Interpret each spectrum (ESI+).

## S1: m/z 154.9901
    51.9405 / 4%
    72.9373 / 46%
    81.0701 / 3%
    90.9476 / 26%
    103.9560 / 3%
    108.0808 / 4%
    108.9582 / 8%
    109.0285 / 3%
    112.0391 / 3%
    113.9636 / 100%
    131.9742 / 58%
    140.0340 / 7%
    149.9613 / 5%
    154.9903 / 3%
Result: Likely inorganic or metal-containing ion. Observed at 86 s.

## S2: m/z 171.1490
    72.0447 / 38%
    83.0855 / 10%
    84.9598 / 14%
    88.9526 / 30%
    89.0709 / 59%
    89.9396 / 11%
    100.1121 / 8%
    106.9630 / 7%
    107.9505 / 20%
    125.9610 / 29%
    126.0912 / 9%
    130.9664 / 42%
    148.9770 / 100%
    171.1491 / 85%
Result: C9H19N2O+; most likely C9H18N2O as [M+H]+. No structure assigned. Much of the strong signal is not assigned to this ion. Observed at 86 s.

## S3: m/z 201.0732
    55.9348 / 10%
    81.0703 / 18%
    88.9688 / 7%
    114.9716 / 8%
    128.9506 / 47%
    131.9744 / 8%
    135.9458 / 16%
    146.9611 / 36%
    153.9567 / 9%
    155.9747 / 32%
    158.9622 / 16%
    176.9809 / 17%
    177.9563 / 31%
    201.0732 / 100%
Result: Likely inorganic or metal-containing ion. Observed at 86 s.

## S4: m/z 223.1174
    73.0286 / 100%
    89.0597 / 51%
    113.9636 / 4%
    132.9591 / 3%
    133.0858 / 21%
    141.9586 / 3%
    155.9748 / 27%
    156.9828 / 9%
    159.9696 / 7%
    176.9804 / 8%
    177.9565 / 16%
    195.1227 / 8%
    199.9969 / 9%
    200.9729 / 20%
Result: Assigned ions: 195.1227 C8H19O5+, 133.0858 C6H13O3+, 89.0597 C4H9O2+, 73.0286 C3H5O2+. Likely 2-[2-[2-(2-hydroxyethoxy)ethoxy]ethoxy]ethyl formate, O=COCCOCCOCCOCCO (C9H18O6, [M+H]+). Class: Carboxylic acids and derivatives. Observed at 87 s.
Candidates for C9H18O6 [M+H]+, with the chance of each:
- 76% 2-[2-[2-(2-hydroxyethoxy)ethoxy]ethoxy]ethyl formate, O=COCCOCCOCCOCCO
- 24% none of these

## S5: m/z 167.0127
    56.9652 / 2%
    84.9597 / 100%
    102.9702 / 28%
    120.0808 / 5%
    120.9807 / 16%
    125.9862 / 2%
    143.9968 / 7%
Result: Likely inorganic or metal-containing ion. Observed at 88 s.

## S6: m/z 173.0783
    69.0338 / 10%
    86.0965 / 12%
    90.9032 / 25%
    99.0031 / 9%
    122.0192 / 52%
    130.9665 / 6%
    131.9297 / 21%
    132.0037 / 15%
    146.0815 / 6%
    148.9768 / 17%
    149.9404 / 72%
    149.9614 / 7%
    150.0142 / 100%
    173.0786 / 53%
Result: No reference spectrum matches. No confident formula. Observed at 90 s.

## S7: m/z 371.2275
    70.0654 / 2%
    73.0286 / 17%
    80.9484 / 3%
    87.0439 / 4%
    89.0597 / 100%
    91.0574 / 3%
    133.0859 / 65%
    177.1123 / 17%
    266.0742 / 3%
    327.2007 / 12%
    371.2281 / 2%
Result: Peaks explained: 177.1123 C8H17O4+, 133.0859 C6H13O3+, 89.0597 C4H9O2+, 73.0286 C3H5O2+. Tentatively Octaethylene glycol, OCCOCCOCCOCCOCCOCCOCCOCCO (C16H34O9, [M+H]+). Observed at 91 s.
Candidates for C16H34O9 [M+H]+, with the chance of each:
- 66% Octaethylene glycol, OCCOCCOCCOCCOCCOCCOCCOCCO
- 34% none of these

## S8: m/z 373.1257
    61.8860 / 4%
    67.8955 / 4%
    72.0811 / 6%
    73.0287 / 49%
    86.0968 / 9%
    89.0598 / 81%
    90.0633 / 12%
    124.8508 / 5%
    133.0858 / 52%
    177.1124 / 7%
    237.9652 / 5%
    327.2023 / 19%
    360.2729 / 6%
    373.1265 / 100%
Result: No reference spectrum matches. No confident formula. Low-mass fragments fit 89.0598 C4H9O2+, 86.0968 C5H12N+, 73.0287 C3H5O2+, 72.0811 C4H10N+. Observed at 91 s.

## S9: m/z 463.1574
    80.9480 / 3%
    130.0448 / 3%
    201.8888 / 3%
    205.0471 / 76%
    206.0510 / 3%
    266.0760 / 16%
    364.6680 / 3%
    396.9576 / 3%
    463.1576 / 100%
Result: Tentatively COc1cc(C(O)C(CO)Oc2c(OC)cc(C(O)C(O)CO)cc2OC)ccc1O (C21H28O10, [M+Na]+). Observed at 91 s.
Candidates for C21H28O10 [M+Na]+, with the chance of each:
- 58% COc1cc(C(O)C(CO)Oc2c(OC)cc(C(O)C(O)CO)cc2OC)ccc1O
- 42% none of these

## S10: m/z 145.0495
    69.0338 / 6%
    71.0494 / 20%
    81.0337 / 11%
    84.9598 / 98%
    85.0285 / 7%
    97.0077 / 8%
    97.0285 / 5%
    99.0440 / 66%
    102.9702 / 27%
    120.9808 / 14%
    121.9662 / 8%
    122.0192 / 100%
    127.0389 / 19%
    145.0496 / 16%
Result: Assigned ions: 127.0389 C6H7O3+, 99.0440 C5H7O2+, 85.0285 C4H5O2+, 81.0337 C5H5O+, 71.0494 C4H7O+, 69.0338 C4H5O+. Tentative composition C6H9O4+. Much of the strong signal is not assigned to this ion. Observed at 91 s.

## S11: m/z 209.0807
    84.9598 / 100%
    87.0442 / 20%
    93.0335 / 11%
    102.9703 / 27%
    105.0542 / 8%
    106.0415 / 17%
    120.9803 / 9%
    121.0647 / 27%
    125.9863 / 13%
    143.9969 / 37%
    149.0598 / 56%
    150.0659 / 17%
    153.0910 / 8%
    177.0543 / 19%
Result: Composition C11H13O4+; not identified further. Much of the strong signal is not assigned to this ion. Observed at 93 s.

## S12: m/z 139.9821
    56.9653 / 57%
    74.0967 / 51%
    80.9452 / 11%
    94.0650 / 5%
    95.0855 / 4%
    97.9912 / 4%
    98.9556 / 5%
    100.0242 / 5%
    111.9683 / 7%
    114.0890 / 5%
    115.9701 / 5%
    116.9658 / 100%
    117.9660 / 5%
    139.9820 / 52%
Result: Likely inorganic or metal-containing ion. Observed at 94 s.

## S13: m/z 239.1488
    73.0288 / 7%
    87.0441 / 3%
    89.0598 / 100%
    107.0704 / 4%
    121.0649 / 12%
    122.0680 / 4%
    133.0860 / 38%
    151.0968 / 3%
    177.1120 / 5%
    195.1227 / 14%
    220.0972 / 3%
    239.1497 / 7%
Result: Fragments: 195.1227 C8H19O5+, 133.0860 C6H13O3+, 89.0598 C4H9O2+. Tentatively pentaethylene glycol, OCCOCCOCCOCCOCCO (C10H22O6, [M+H]+). Class: Organooxygen compounds. Observed at 94 s.
Candidates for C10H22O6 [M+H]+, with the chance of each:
- 53% pentaethylene glycol, OCCOCCOCCOCCOCCO
- 47% none of these

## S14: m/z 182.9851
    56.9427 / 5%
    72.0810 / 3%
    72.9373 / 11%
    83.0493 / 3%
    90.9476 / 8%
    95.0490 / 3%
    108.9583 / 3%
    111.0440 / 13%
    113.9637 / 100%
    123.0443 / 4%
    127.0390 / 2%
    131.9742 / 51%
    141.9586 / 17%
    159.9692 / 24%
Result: Likely inorganic or metal-containing ion. Observed at 94 s.

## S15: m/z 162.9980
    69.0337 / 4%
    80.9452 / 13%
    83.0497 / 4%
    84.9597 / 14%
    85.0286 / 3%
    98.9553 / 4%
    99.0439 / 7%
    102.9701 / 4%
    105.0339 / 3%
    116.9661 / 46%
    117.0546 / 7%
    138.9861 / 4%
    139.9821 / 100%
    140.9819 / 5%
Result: Likely inorganic or metal-containing ion. This scan alone may not settle the call. Observed at 97 s.

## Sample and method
Source given for the study: environmental samples
Mass spectrometer: Q Exactive
Preparation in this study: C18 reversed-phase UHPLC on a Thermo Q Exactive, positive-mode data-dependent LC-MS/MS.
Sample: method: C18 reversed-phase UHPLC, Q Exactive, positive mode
Title: EMP 500 Metabolomics
